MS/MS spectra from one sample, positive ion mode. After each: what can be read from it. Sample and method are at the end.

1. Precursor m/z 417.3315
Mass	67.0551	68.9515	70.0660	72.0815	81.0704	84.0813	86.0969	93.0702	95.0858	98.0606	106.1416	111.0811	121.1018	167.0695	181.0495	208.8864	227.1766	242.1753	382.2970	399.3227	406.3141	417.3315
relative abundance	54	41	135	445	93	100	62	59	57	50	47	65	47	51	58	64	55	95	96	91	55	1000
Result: Neutral losses: H2O to 399.3227. The ion is C22H45N2O5+. A better scan would help confirm this. Elutes at 3.9 min.

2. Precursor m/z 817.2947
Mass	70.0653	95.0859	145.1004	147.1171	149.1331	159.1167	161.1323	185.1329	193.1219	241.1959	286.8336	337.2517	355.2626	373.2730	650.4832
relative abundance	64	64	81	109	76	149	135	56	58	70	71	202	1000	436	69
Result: Small ions: 161.1323 C12H17+, 159.1167 C12H15+, 147.1171 C11H15+. No confident formula. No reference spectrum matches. Elutes at 4.6 min.

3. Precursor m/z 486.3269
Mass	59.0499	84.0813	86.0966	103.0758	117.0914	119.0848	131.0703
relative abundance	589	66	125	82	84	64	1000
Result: Small ions: 131.0703 C6H11O3+, 117.0914 C6H13O2+, 86.0966 C5H12N+. No confident formula. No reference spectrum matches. Elutes at 4.1 min.

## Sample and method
Organism or sample type: Rattus norvegicus
Mass spectrometer: Q Exactive
Sample metadata: strain: Sprague Dawley; time: time point 1; material: feces; treatment: control diet; latitude and longitude as deposited: 42.06 N, 87.67 W; method: C18 reverse phase, positive mode, Q Exactive; extract: methanol-water methanol-water (1:1)
Data set: ONR Primary - Stool and Plasma
Keywords: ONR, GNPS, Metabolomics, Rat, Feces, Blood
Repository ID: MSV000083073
